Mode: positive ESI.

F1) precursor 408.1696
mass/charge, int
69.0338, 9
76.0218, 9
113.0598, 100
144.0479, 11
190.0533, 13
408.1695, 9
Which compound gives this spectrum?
Ranked ion formulas (unconfirmed): C17H30NO8S+, score 0.55. Assuming C17H30NO8S+: peaks explained: 190.0533 C7H12NO3S+, 144.0479 C6H10NOS+, 113.0598 C6H9O2+, 76.0218 C2H6NS+, 69.0338 C4H5O+. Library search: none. Retention 5.5 min.

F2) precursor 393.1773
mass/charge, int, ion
70.0655, 9, C4H8N+
86.0966, 3, C5H12N+
116.0707, 6, C5H10NO2+
122.0963, 5, C8H12N+
147.0914, 5, C9H11N2+
166.0863, 3, C9H12NO2+
243.0880, 58, C12H11N4O2+ (loss of C6H14O4)
244.0952, 6, 
259.1184, 4, 
295.1654, 19, C15H23N2O4+ (loss of C3H2N2O2)
306.1591, 4, 
350.1725, 8, C17H24N3O5+ (loss of HNCO)
360.1427, 9, C17H20N4O5+•
376.1507, 7, C18H22N3O6+ (loss of NH3)
378.1538, 68, C17H22N4O6+•
393.1773, 100, precursor
What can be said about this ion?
Likely Cc1cc2c(cc1C)N(CC(O)C(O)C(O)CO)c1[nH]c(=O)[nH]c(=O)c1N2C (C18H24N4O6, [M+H]+). (p = 0.72). Retention 5.5 min.
Structure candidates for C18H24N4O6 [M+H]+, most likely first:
  0.72 Cc1cc2c(cc1C)N(CC(O)C(O)C(O)CO)c1[nH]c(=O)[nH]c(=O)c1N2C
  0.28 not listed

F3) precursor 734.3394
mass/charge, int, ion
70.0291, 38, C3H4NO+
70.0655, 99, C4H8N+
72.0811, 13, C4H10N+
84.0446, 31, C4H6NO+
86.0965, 73, C5H12N+
101.0711, 27, C4H9N2O+
116.0707, 58, C5H10NO2+
120.0808, 100, C8H10N+
129.0659, 23, C5H9N2O2+
130.0501, 13, C5H8NO3+
133.0611, 30, C4H9N2O3+
147.0763, 26, C5H11N2O3+
185.0559, 26, C7H9N2O4+
198.0877, 10, C8H12N3O3+
216.0981, 11, C8H14N3O4+
226.0823, 14, C9H12N3O4+
229.1548, 12, C11H21N2O3+
230.0774, 22, C8H12N3O5+
231.0620, 24, 
231.1127, 16, C13H15N2O2+
233.1653, 38, C14H21N2O+
244.0928, 39, C9H14N3O5+
248.0881, 27, C8H14N3O6+
261.1595, 14, C15H21N2O2+
262.1028, 19, C9H16N3O6+
313.1139, 12, 
342.0941, 9, 
359.1203, 32, C13H19N4O8+
Identity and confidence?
Likely formula C33H47N7O12 ([M+H]+, ion C33H48N7O12+). (p = 0.80). Retention 5.5 min.

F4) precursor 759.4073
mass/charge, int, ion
70.0655, 100, C4H8N+
71.0688, 5, 
72.0812, 22, C4H10N+
86.0602, 27, C4H8NO+
86.0967, 6, C5H12N+
120.0809, 7, C8H10N+
127.0867, 46, C6H11N2O+
143.0817, 20, C6H11N2O2+
143.1181, 11, C7H15N2O+
155.0817, 33, C7H11N2O2+
171.0766, 89, C7H11N2O3+
188.1031, 12, C7H14N3O3+
199.1082, 8, C9H15N2O3+
217.1341, 10, C13H17N2O+
218.1367, 4, 
227.1028, 11, C10H15N2O4+
228.1010, 6, 
229.1184, 5, C10H17N2O4+
242.1502, 14, C11H20N3O3+
263.1394, 45, C14H19N2O3+
270.1452, 18, C12H20N3O4+
299.1715, 8, 
320.1608, 18, C16H22N3O4+
327.1667, 13, 
344.1823, 14, 
345.1853, 8, 
412.2544, 4, 
589.3041, 5, 
Identity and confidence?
Tentative composition C36H55N8O10+. This ion alone may not settle the call. (p = 0.59). Retention 5.5 min.

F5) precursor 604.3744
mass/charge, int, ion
70.0655, 77, C4H8N+
72.0812, 9, C4H10N+
86.0966, 22, C5H12N+
116.0703, 6, C5H10NO2+
136.0759, 21, C8H10NO+
166.0614, 7, C7H8N3O2+
183.1490, 8, C10H19N2O+
211.1444, 5, C11H19N2O2+
229.1550, 100, C11H21N2O3+
249.1600, 27, C14H21N2O2+
277.1548, 22, C15H21N2O3+
328.2230, 5, C16H30N3O4+
Annotation?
Tentatively CCC(C)C(NC(=O)C(N)Cc1ccc(O)cc1)C(=O)NC(C(=O)N1CCCC1C(=O)NC(CC(C)C)C(=O)O)C(C)C or a related isomer (C31H49N5O7, [M+H]+). Likely class: Polypeptides. (p = 0.52). Retention 5.5 min.
Structure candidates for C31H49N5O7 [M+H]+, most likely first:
  0.10 CCC(C)C(NC(=O)C(N)Cc1ccc(O)cc1)C(=O)NC(C(=O)N1CCCC1C(=O)NC(CC(C)C)C(=O)O)C(C)C
  0.90 not listed

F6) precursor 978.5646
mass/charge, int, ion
70.0655, 89, C4H8N+
86.0965, 9, C5H12N+
98.0603, 7, C5H8NO+
115.0867, 20, C5H11N2O+
173.1287, 7, C8H17N2O2+
195.1130, 4, C10H15N2O2+
198.1243, 7, C9H16N3O2+
226.1189, 43, C10H16N3O3+
229.1550, 65, C11H21N2O3+
243.1093, 5, 
323.1344, 5, 
326.2078, 100, C16H28N3O4+
340.1618, 30, 
453.2492, 5, 
What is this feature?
Tentative composition C45H76N11O13+. (p = 0.59). Retention 5.5 min.

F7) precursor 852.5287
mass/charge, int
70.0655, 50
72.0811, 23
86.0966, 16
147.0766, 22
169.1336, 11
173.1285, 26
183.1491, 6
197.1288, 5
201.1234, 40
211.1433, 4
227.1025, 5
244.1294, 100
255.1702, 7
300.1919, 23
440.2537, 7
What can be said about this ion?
Small ions: 173.1285 C8H17N2O2+, 169.1336 C9H17N2O+, 147.0766 C5H11N2O3+, 86.0966 C5H12N+, 72.0811 C4H10N+, 70.0655 C4H8N+. Possible markers: 86.0966 (leucine or isoleucine immonium), 70.0655 (proline immonium). Formula: undetermined. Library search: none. Retention 5.5 min.

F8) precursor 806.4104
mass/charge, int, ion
70.0655, 75, C4H8N+
72.0811, 6, C4H10N+
120.0809, 35, C8H10N+
141.1024, 8, C7H13N2O+
169.0973, 9, C8H13N2O2+
217.1339, 24, C13H17N2O+
219.1494, 17, C13H19N2O+
245.1128, 100, C10H17N2O5+
247.1441, 8, C14H19N2O2+
489.2339, 6, C24H33N4O7+
Best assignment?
Likely CC(NC(=O)C(NC(=O)C(N)Cc1ccccc1)C(C)C)C(=O)N1CCCC1C(=O)NC(Cc1ccccc1)C(=O)N1CCCC1C(=O)NC(CCC(=O)O)C(=O)O or a close isomer (C41H55N7O10, [M+H]+). (p = 0.74). Retention 5.5 min.
Structure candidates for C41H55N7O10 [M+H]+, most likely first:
  0.74 CC(NC(=O)C(NC(=O)C(N)Cc1ccccc1)C(C)C)C(=O)N1CCCC1C(=O)NC(Cc1ccccc1)C(=O)N1CCCC1C(=O)NC(CCC(=O)O)C(=O)O
  0.26 not listed

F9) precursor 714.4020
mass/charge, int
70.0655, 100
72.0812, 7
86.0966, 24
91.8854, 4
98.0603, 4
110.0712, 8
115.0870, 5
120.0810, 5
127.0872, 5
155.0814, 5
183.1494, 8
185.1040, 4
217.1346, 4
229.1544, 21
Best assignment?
Small ions: 155.0814 C7H11N2O2+, 127.0872 C6H11N2O+, 120.0810 C8H10N+, 115.0870 C5H11N2O+, 110.0712 C5H8N3+, 86.0966 C5H12N+, 72.0812 C4H10N+, 70.0655 C4H8N+. Possible markers: 86.0966 (leucine or isoleucine immonium), 70.0655 (proline immonium). Formula: undetermined. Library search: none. Retention 5.6 min.

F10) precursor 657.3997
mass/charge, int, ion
70.0655, 70, C4H8N+
72.0811, 21, C4H10N+
98.0601, 9, C5H8NO+
126.0551, 8, C6H8NO2+
169.1337, 9, C9H17N2O+
171.1493, 19, C9H19N2O+
195.1127, 5, C10H15N2O2+
197.1286, 7, C10H17N2O2+
199.1442, 21, C10H19N2O2+
263.1393, 70, C14H19N2O3+
360.1921, 100, C19H26N3O4+
Annotation?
Tentatively CC(C)C(N)C(=O)NC(C(=O)NC(C(=O)N1CCCC1C(=O)N1CCCC1C(=O)NC(Cc1ccccc1)C(=O)O)C(C)C)C(C)C or a related isomer (C34H52N6O7, [M+H]+). Likely class: Polypeptides. (p = 0.68). Retention 5.6 min.
Structure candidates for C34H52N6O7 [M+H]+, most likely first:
  0.68 CC(C)C(N)C(=O)NC(C(=O)NC(C(=O)N1CCCC1C(=O)N1CCCC1C(=O)NC(Cc1ccccc1)C(=O)O)C(C)C)C(C)C
  0.32 not listed

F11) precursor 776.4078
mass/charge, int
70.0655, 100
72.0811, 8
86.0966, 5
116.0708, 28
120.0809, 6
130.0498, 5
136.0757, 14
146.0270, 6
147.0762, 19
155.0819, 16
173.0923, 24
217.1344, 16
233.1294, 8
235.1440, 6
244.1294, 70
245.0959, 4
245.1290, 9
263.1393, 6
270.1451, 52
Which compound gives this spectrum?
Small ions: 173.0923 C7H13N2O3+, 155.0819 C7H11N2O2+, 147.0762 C5H11N2O3+, 136.0757 C8H10NO+, 130.0498 C5H8NO3+, 120.0809 C8H10N+, 116.0708 C5H10NO2+, 72.0811 C4H10N+, 70.0655 C4H8N+. Possible markers: 70.0655 (proline immonium). Formula: undetermined. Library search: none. Retention 5.6 min.

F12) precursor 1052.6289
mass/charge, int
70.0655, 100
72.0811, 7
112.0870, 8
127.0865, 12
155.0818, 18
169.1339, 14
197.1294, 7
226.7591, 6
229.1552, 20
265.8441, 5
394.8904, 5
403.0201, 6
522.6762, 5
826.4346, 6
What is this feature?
Small ions: 169.1339 C9H17N2O+, 155.0818 C7H11N2O2+, 127.0865 C6H11N2O+, 112.0870 C5H10N3+, 72.0811 C4H10N+, 70.0655 C4H8N+. Possible markers: 70.0655 (proline immonium). Formula: undetermined. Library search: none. Retention 5.6 min.

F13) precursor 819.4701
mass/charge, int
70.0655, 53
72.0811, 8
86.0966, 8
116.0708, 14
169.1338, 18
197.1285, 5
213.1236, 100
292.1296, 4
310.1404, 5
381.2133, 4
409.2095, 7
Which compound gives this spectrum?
Small ions: 169.1338 C9H17N2O+, 116.0708 C5H10NO2+, 86.0966 C5H12N+, 72.0811 C4H10N+, 70.0655 C4H8N+. Possible markers: 70.0655 (proline immonium). Formula: undetermined. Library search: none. Retention 5.6 min.

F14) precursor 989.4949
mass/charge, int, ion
70.0655, 75, C4H8N+
86.0966, 14, C5H12N+
120.0809, 12, C8H10N+
167.0816, 11, C8H11N2O2+
184.1082, 10, C8H14N3O2+
195.0766, 7, C9H11N2O3+
207.1130, 41, C11H15N2O2+
212.1032, 39, C9H14N3O3+
229.1550, 100, C11H21N2O3+
235.1080, 10, C12H15N2O3+
440.2510, 16, 
What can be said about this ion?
Tentative composition C45H69N10O15+. (p = 0.81). Retention 5.6 min.

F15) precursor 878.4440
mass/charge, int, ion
70.0655, 95, C4H8N+
84.0449, 12, C4H6NO+
86.0964, 13, C5H12N+
87.0555, 21, C3H7N2O+
98.0240, 4, C4H4NO2+
101.0715, 5, C4H9N2O+
115.0509, 10, C4H7N2O2+
116.0707, 20, C5H10NO2+
120.0809, 33, C8H10N+
132.0769, 41, C4H10N3O2+
136.0757, 13, C8H10NO+
183.1495, 4, C10H19N2O+
209.0556, 18, C9H9N2O4+
215.1395, 28, C10H19N2O3+
226.0824, 48, C9H12N3O4+
233.1286, 63, C13H17N2O2+
243.1090, 100, C9H15N4O4+
261.1234, 43, C14H17N2O3+
279.1353, 10, C15H15N6+
373.1521, 5, 
376.1866, 19, C19H26N3O5+
390.1777, 49, 
503.2617, 6, 
What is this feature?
Likely formula C43H59N9O11 ([M+H]+, ion C43H60N9O11+). (p = 0.81). Retention 5.6 min.

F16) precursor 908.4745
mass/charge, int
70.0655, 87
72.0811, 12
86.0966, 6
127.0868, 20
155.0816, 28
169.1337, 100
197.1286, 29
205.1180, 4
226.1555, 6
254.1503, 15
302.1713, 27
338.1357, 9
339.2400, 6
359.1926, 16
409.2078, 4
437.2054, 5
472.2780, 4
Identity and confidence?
Small ions: 169.1337 C9H17N2O+, 155.0816 C7H11N2O2+, 127.0868 C6H11N2O+, 86.0966 C5H12N+, 72.0811 C4H10N+, 70.0655 C4H8N+. Possible markers: 70.0655 (proline immonium). Formula: undetermined. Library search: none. Retention 5.6 min.

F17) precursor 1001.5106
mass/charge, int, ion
70.0655, 100, C4H8N+
120.0808, 23, C8H10N+
127.0865, 7, C6H11N2O+
136.0758, 26, C8H10NO+
155.0816, 40, C7H11N2O2+
183.1493, 36, C10H19N2O+
213.0872, 5, C9H13N2O4+
217.1338, 11, C13H17N2O+
230.1138, 27, C9H16N3O4+
233.1290, 13, C13H17N2O2+
240.1707, 7, C12H22N3O2+
245.1290, 5, C14H17N2O2+
252.1343, 11, C12H18N3O3+
261.1235, 9, C14H17N2O3+
337.2239, 18, C17H29N4O3+
365.2198, 5, 
What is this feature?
Tentatively CCC(C)C(NC(=O)C1CCCN1C(=O)CNC(=O)C1CCCN1C(=O)C(Cc1ccccc1)NC(=O)C1CCCN1C(=O)C(N)Cc1ccc(O)cc1)C(=O)N1CCCC1C(=O)NC(CC(N)=O)C(=O)O or a related isomer (C50H68N10O12, [M+H]+). (p = 0.51). Retention 5.7 min.
Structure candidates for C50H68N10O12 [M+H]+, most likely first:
  0.41 CCC(C)C(NC(=O)C1CCCN1C(=O)CNC(=O)C1CCCN1C(=O)C(Cc1ccccc1)NC(=O)C1CCCN1C(=O)C(N)Cc1ccc(O)cc1)C(=O)N1CCCC1C(=O)NC(CC(N)=O)C(=O)O
  0.59 not listed

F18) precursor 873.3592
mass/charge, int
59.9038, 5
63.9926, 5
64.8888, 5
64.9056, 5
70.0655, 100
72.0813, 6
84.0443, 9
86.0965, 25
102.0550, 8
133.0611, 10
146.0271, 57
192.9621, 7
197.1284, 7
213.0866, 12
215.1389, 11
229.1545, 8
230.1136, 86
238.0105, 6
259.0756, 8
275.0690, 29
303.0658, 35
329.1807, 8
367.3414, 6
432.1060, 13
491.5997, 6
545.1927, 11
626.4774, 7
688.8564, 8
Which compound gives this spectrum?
Small ions: 102.0550 C4H8NO2+, 86.0965 C5H12N+, 84.0443 C4H6NO+, 72.0813 C4H10N+, 70.0655 C4H8N+. Possible markers: 86.0965 (leucine or isoleucine immonium), 70.0655 (proline immonium). Formula: undetermined. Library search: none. Retention 5.7 min.

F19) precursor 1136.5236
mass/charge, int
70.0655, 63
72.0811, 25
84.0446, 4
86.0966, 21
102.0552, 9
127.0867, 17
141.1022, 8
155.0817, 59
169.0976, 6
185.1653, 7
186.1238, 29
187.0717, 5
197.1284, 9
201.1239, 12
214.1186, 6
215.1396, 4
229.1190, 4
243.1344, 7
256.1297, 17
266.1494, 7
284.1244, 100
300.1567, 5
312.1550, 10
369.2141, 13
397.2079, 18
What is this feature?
Small ions: 169.0976 C8H13N2O2+, 155.0817 C7H11N2O2+, 141.1022 C7H13N2O+, 127.0867 C6H11N2O+, 102.0552 C4H8NO2+, 86.0966 C5H12N+, 72.0811 C4H10N+, 70.0655 C4H8N+. Possible markers: 86.0966 (leucine or isoleucine immonium), 70.0655 (proline immonium). Formula: undetermined. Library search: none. Retention 5.7 min.

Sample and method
Sample origin: Bacteroides thetaiotaomicron
Acquired on: Q Exactive
Study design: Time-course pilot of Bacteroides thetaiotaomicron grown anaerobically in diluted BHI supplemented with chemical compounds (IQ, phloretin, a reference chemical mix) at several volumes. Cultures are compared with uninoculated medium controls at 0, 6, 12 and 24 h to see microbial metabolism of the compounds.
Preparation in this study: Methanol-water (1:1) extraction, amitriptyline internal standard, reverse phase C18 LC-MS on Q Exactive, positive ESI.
Material: culture supernatant
Time: 0 h
Extract: methanol-water (1:1)
Setting: anaerobic
Method: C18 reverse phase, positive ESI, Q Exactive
Strain: VPI-5482
Treatment: reference chemical mix
Dose: 100 uL
Medium: diluted BHI
Data set: Bacteroides thetaiotaomicron
Accession: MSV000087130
